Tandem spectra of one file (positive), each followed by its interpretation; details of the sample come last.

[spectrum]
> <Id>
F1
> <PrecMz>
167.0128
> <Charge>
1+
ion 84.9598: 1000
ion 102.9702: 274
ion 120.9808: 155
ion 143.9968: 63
Likely inorganic or metal-containing ion. RT = 2.4 min

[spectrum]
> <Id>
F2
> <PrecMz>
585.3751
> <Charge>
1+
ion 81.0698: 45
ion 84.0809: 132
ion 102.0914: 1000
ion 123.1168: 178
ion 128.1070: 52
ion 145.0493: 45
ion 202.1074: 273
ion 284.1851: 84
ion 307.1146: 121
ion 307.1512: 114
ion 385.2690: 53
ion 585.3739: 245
Ion formula probably C30H53N2O9+. RT = 2.3 min.
Candidates for C30H52N2O9 [M+H]+, with the chance of each: CC1(C)CC(OC(=O)CCC(=O)OC2CC(C)(C)N(CCOC(=O)CCC(=O)O)C(C)(C)C2)CC(C)(C)N1CCO (in silico) (10%) | none of these (90%)
Annotated peaks: 81.0698 C6H9+ | 84.0809 C5H10N+ | 102.0914 C5H12NO+ | 123.1168 C9H15+ | 128.1070 C7H14NO+ | 145.0493 C6H9O4+ | 202.1074 C9H16NO4+ | 284.1851 C15H26NO4+ | 307.1146 C11H19N2O8+ | 307.1512 C12H23N2O7+ | 385.2690 C20H37N2O5+ | 585.3739 precursor

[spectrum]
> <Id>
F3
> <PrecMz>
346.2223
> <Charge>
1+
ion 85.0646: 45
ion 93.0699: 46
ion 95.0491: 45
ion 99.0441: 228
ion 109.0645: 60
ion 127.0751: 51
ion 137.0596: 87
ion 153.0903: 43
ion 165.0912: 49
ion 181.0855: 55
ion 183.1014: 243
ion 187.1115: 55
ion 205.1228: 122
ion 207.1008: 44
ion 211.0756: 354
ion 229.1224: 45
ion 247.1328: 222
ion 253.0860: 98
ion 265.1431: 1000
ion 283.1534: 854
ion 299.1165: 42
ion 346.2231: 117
Ion formula probably C17H32NO6+. The call may need more than this one scan. RT = 2.5 min.
Annotated peaks: 85.0646 C5H9O+ | 93.0699 C7H9+ | 95.0491 C6H7O+ | 99.0441 C5H7O2+ | 109.0645 C7H9O+ | 127.0751 C7H11O2+ | 137.0596 C8H9O2+ | 153.0903 C9H13O2+ loss of C8H19NO4 | 165.0912 C10H13O2+ loss of C7H19NO4 | 181.0855 C10H13O3+ loss of C7H19NO3 | 183.1014 C10H15O3+ loss of C7H17NO3 | 187.1115 C13H15O+ loss of C4H17NO5 | 229.1224 C15H17O2+ loss of C2H15NO4 | 247.1328 C15H19O3+ loss of C2H13NO3 | 265.1431 C15H21O4+ loss of C2H11NO2 | 283.1534 C15H23O5+ loss of C2H9NO | 346.2231 precursor

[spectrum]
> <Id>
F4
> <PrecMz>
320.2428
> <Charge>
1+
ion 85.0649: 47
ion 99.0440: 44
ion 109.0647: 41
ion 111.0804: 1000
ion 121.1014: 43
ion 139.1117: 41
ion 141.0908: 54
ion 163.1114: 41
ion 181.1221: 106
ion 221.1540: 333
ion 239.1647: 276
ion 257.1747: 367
Ion C16H34NO5+, likely [M+NH4]+ of C16H30O5; structure open. RT = 2.5 min.
Annotated peaks: 85.0649 C5H9O+ | 99.0440 C5H7O2+ | 109.0647 C7H9O+ | 111.0804 C7H11O+ | 121.1014 C9H13+ loss of C7H21NO5 | 139.1117 C9H15O+ loss of C7H19NO4 | 141.0908 C8H13O2+ loss of C8H21NO3 | 163.1114 C11H15O+ loss of C5H19NO4 | 221.1540 C14H21O2+ loss of C2H13NO3 | 239.1647 C14H23O3+ loss of C2H11NO2 | 257.1747 C14H25O4+ loss of C2H9NO

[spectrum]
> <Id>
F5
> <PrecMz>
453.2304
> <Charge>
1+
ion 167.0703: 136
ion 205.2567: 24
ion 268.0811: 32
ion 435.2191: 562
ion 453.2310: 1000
Ion C19H34N4NaO7+, likely [M+Na]+ of C19H34N4O7; structure open. This ion alone may not settle the call. RT = 2.5 min.
Annotated peaks: 167.0703 C9H11O3+ | 268.0811 C12H14NO6+ loss of C7H20N3NaO | 435.2191 C19H32N4NaO6+ loss of H2O | 453.2310 precursor

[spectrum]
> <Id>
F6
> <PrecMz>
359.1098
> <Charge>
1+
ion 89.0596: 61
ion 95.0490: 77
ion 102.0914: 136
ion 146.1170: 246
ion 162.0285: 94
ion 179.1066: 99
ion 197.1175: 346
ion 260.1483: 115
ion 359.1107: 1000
Low-mass fragments fit 102.0914 C5H12NO+, 89.0596 C4H9O2+. No confident formula. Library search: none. RT = 2.4 min

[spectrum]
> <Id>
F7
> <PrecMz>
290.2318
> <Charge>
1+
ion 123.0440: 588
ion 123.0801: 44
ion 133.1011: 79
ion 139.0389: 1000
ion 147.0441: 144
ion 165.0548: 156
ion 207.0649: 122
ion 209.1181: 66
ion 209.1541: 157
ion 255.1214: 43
No confident formula. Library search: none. RT = 2.4 min

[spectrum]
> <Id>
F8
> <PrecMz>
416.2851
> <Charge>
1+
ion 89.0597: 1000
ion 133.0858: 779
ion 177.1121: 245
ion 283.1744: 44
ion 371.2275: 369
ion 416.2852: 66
Ion C18H42NO9+, likely [M+NH4]+ of C18H38O9; structure open. RT = 2.4 min.
Candidates for C18H38O9 [M+NH4]+, with the chance of each: 3,6,9,12,15,18,21,24-octaoxahexacosan-1-ol, CCOCCOCCOCCOCCOCCOCCOCCOCCO (41%) | none of these (59%)
Annotated peaks: 89.0597 C4H9O2+ | 133.0858 C6H13O3+ | 177.1121 C8H17O4+ | 283.1744 C12H27O7+ loss of C6H15NO2 | 371.2275 C16H35O9+ loss of C2H7N | 416.2852 precursor

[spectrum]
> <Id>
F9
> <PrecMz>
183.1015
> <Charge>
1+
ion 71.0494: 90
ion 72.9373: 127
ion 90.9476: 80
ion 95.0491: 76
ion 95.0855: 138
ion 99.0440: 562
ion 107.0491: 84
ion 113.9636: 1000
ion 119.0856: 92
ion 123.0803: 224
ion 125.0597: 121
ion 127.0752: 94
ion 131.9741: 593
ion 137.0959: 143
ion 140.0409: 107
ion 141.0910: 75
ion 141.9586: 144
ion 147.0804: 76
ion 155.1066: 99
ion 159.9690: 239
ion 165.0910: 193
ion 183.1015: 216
Ion C10H15O3+, likely [M+H]+ of C10H14O3; structure open. Much of the strong signal is not assigned to this ion. RT = 2.4 min

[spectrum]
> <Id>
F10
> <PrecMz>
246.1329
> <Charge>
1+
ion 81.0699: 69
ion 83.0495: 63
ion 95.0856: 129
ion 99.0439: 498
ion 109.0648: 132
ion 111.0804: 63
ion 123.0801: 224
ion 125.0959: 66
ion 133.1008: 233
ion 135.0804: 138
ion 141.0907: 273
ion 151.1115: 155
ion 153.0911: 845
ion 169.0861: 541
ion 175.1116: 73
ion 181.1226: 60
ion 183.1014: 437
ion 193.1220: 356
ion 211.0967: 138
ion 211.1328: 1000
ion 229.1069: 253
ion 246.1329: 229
Ion C11H20NO5+, likely [M+NH4]+ of C11H16O5; structure open. RT = 2.4 min.
Annotated peaks: 81.0699 C6H9+ loss of C5H11NO5 | 83.0495 C5H7O+ loss of C6H13NO4 | 95.0856 C7H11+ loss of C4H9NO5 | 99.0439 C5H7O2+ loss of C6H13NO3 | 109.0648 C7H9O+ loss of C4H11NO4 | 111.0804 C7H11O+ loss of C4H9NO4 | 123.0801 C8H11O+ loss of C3H9NO4 | 125.0959 C8H13O+ loss of C3H7NO4 | 133.1008 C10H13+ loss of CH7NO5 | 135.0804 C9H11O+ loss of C2H9NO4 | 141.0907 C8H13O2+ loss of C3H7NO3 | 151.1115 C10H15O+ loss of CH5NO4 | 153.0911 C9H13O2+ loss of C2H7NO3 | 169.0861 C9H13O3+ loss of C2H7NO2 | 183.1014 C10H15O3+ loss of CH5NO2 | 211.0967 C11H15O4+ loss of H2O + NH3 | 229.1069 C11H17O5+ loss of NH3 | 246.1329 precursor

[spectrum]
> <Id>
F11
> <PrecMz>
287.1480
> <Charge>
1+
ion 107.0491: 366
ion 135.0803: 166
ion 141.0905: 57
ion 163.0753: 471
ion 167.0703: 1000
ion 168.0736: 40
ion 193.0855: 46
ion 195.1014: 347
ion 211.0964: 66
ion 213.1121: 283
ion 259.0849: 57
Ion C14H23O6+, likely [M+H]+ of C14H22O6; structure open. RT = 2.5 min.
Candidates for C14H22O6 [M+H]+, with the chance of each: COc1cc(CCCO)cc(OC)c1OC(CO)CO (14%) | none of these (86%)
Annotated peaks: 107.0491 C7H7O+ loss of C7H16O5 | 135.0803 C9H11O+ loss of C5H12O5 | 141.0905 C8H13O2+ loss of C6H10O4 | 167.0703 C9H11O3+ loss of C5H12O3 | 193.0855 C11H13O3+ loss of C3H10O3 | 195.1014 C11H15O3+ loss of C3H8O3 | 211.0964 C11H15O4+ loss of C3H8O2 | 213.1121 C11H17O4+ loss of C3H6O2

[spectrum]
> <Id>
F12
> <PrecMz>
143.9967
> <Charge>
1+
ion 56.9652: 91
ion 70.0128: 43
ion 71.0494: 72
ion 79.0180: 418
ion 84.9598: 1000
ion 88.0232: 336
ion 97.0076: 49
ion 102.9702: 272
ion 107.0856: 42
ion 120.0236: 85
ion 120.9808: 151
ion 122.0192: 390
Low-mass fragments fit 79.0180 C5H3O+. No confident formula. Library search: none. RT = 2.5 min

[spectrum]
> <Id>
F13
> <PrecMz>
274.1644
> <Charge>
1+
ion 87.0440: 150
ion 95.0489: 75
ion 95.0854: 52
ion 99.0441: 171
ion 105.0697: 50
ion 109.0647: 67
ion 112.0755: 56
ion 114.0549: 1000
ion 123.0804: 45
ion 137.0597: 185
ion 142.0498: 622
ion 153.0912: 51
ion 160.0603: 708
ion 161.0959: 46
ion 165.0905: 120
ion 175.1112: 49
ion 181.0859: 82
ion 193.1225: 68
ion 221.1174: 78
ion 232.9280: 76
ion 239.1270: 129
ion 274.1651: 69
Ion formula probably C13H24NO5+. RT = 2.4 min.
Annotated peaks: 87.0440 C4H7O2+ loss of C9H17NO3 | 95.0489 C6H7O+ loss of C7H17NO4 | 95.0854 C7H11+ loss of C6H13NO5 | 99.0441 C5H7O2+ loss of C8H17NO3 | 105.0697 C8H9+ loss of C5H15NO5 | 109.0647 C7H9O+ loss of C6H15NO4 | 112.0755 C6H10NO+ loss of C7H14O4 | 114.0549 C5H8NO2+ loss of C8H16O3 | 123.0804 C8H11O+ loss of C5H13NO4 | 137.0597 C8H9O2+ loss of C5H15NO3 | 142.0498 C6H8NO3+ loss of C7H16O2 | 153.0912 C9H13O2+ loss of C4H11NO3 | 160.0603 C6H10NO4+ loss of C7H14O | 161.0959 C11H13O+ loss of C2H11NO4 | 165.0905 C10H13O2+ loss of C3H11NO3 | 175.1112 C12H15O+ loss of CH9NO4 | 181.0859 C10H13O3+ loss of C3H11NO2 | 193.1225 C12H17O2+ loss of CH7NO3 | 221.1174 C13H17O3+ loss of 2 H2O + NH3 | 239.1270 C13H19O4+ loss of H2O + NH3 | 274.1651 precursor

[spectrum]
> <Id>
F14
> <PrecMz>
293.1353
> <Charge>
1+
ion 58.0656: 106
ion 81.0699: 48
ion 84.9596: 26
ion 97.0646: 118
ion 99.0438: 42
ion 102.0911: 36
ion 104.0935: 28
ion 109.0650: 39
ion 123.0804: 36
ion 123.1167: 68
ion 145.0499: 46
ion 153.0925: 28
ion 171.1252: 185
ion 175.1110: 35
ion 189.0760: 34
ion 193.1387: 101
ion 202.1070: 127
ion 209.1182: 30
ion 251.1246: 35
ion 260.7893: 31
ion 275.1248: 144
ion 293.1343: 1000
Ion C14H22NaO5+, likely [M+Na]+ of C14H22O5; structure open. A better scan would help confirm this. RT = 2.5 min.
Annotated peaks: 81.0699 C6H9+ | 97.0646 C6H9O+ loss of C8H13NaO4 | 99.0438 C5H7O2+ loss of C9H15NaO3 | 109.0650 C7H9O+ loss of C7H13NaO4 | 123.0804 C8H11O+ loss of C6H11NaO4 | 123.1167 C9H15+ loss of C5H7NaO5 | 145.0499 C6H9O4+ loss of C8H13NaO | 175.1110 C12H15O+ loss of C2H7NaO4 | 189.0760 C8H13O5+ loss of C6H9Na | 209.1182 C12H17O3+ loss of C2H5NaO2 | 251.1246 C12H20NaO4+ loss of C2H2O | 275.1248 C14H20NaO4+ loss of H2O | 293.1343 precursor

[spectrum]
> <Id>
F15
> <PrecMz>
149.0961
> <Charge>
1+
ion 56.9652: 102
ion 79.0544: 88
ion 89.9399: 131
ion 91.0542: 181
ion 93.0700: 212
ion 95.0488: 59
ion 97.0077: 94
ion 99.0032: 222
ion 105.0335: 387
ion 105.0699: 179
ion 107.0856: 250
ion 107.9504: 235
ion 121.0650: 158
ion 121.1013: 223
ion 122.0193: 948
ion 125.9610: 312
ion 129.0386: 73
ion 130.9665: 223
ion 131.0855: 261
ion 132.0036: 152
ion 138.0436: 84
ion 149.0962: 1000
The ion is C10H13O+. RT = 2.3 min

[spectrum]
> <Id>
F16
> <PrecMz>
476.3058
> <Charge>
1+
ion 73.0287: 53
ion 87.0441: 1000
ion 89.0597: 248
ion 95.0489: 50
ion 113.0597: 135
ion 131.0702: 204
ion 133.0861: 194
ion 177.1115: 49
[M+NH4]+ of C20H42O11, probably decaethylene glycol, OCCOCCOCCOCCOCCOCCOCCOCCOCCOCCO. Likely class: Organooxygen compounds. RT = 2.5 min.
Candidates for C20H42O11 [M+NH4]+, with the chance of each: decaethylene glycol, OCCOCCOCCOCCOCCOCCOCCOCCOCCOCCO (73%) | COC(COCCOCCOCCOCCOCCOCCOCCOCCO)OC (3%) | none of these (24%)
Annotated peaks: 73.0287 C3H5O2+ | 87.0441 C4H7O2+ | 89.0597 C4H9O2+ | 95.0489 C6H7O+ | 113.0597 C6H9O2+ | 131.0702 C6H11O3+ | 133.0861 C6H13O3+ | 177.1115 C8H17O4+

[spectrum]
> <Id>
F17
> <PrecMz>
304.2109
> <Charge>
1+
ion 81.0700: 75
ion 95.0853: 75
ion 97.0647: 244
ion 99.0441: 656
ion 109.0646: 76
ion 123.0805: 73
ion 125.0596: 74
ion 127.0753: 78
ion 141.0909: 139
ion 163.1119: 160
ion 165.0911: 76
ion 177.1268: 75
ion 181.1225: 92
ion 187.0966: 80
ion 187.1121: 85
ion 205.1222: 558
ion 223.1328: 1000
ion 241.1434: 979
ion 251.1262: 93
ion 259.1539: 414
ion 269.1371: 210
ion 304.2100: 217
Neutral losses: C2H7N to 259.1539. Formula candidates: C15H30NO5+, score 0.73. Under C15H30NO5+: main product ions: 259.1539 C13H23O5+, 241.1434 C13H21O4+, 223.1328 C13H19O3+, 205.1222 C13H17O2+, 187.1121 C13H15O+, 187.0966 C9H15O4+, 177.1268 C12H17O+, 165.0911 C10H13O2+, 163.1119 C11H15O+, 141.0909 C8H13O2+, 127.0753 C7H11O2+, 125.0596 C7H9O2+, 123.0805 C8H11O+, 109.0646 C7H9O+, 99.0441 C5H7O2+, 97.0647 C6H9O+, 95.0853 C7H11+, 81.0700 C6H9+. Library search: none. RT = 2.4 min

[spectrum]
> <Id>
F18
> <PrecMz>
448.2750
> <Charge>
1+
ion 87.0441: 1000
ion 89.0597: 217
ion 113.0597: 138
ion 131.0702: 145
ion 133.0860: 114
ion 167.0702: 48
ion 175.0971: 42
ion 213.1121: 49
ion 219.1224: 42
Ion formula probably C18H42NO11+. RT = 2.5 min.
Annotated peaks: 87.0441 C4H7O2+ | 89.0597 C4H9O2+ | 113.0597 C6H9O2+ | 131.0702 C6H11O3+ | 133.0860 C6H13O3+ | 167.0702 C9H11O3+ | 175.0971 C8H15O4+ | 213.1121 C11H17O4+ | 219.1224 C10H19O5+

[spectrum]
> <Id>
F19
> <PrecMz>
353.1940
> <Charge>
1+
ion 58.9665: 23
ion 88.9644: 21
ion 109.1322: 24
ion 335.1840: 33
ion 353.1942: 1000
Ion formula probably C17H30NaO6+. A better scan would help confirm this. RT = 2.5 min

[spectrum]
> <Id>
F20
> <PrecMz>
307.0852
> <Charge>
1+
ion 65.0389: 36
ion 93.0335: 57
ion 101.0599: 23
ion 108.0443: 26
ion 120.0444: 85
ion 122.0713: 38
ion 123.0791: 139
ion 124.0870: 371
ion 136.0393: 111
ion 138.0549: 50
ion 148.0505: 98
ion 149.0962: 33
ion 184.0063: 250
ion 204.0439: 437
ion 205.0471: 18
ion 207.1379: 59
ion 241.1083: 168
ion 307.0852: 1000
[M+H]+ of C13H14N4O3S, probably Cc1cc(C)nc(NS(=O)(=O)c2ccc(NC=O)cc2)n1. Likely class: Benzene and substituted derivatives. RT = 2.3 min.
Candidates for C13H14N4O3S [M+H]+, with the chance of each: Cc1cc(C)nc(NS(=O)(=O)c2ccc(NC=O)cc2)n1 (73%) | none of these (27%)
Annotated peaks: 65.0389 C5H5+ | 93.0335 C6H5O+ | 101.0599 C5H9O2+ | 108.0443 C6H6NO+ loss of C7H9N3O2S | 120.0444 C7H6NO+ loss of C6H9N3O2S | 122.0713 C6H8N3+ loss of C7H7NO3S | 123.0791 C6H9N3+• | 124.0870 C6H10N3+ loss of C7H5NO3S | 136.0393 C7H6NO2+ loss of C6H9N3OS | 138.0549 C7H8NO2+ loss of C6H7N3OS | 148.0505 C7H6N3O+ loss of C6H9NO2S | 149.0962 C10H13O+ loss of C3H2N4O2S | 184.0063 C7H6NO3S+ loss of C6H9N3 | 204.0439 C6H10N3O3S+ loss of C7H5N | 241.1083 C13H13N4O+ loss of H2O2S | 307.0852 precursor

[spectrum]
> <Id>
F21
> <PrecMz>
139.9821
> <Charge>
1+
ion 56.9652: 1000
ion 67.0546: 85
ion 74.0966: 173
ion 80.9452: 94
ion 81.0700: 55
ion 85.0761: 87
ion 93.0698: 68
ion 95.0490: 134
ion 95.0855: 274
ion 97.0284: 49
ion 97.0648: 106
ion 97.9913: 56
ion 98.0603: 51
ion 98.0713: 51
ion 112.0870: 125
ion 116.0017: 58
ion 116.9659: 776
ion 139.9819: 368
Likely inorganic or metal-containing ion. RT = 2.4 min

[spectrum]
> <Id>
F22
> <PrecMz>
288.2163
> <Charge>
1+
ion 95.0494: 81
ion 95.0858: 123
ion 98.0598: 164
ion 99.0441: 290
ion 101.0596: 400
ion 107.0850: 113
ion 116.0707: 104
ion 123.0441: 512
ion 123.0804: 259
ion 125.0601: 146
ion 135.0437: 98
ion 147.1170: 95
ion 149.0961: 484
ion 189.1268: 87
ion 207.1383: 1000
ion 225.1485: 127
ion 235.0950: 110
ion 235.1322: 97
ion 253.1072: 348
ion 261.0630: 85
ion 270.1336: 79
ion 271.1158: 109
Ion formula probably C15H30NO4+. The call may need more than this one scan. RT = 2.3 min.
Annotated peaks: 95.0494 C6H7O+ loss of C9H23NO3 | 95.0858 C7H11+ loss of C8H19NO4 | 99.0441 C5H7O2+ loss of C10H23NO2 | 101.0596 C5H9O2+ loss of C10H21NO2 | 107.0850 C8H11+ loss of C7H19NO4 | 123.0441 C7H7O2+ loss of C8H23NO2 | 123.0804 C8H11O+ loss of C7H19NO3 | 125.0601 C7H9O2+ loss of C8H21NO2 | 135.0437 C8H7O2+ loss of C7H23NO2 | 147.1170 C11H15+ loss of C4H15NO4 | 149.0961 C10H13O+ loss of C5H17NO3 | 189.1268 C13H17O+ loss of C2H13NO3 | 207.1383 C13H19O2+ loss of C2H11NO2 | 225.1485 C13H21O3+ loss of C2H9NO

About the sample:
Instrument: Q Exactive
Method: C18 RP-UHPLC Q Exactive positive
Run type: blank
Project: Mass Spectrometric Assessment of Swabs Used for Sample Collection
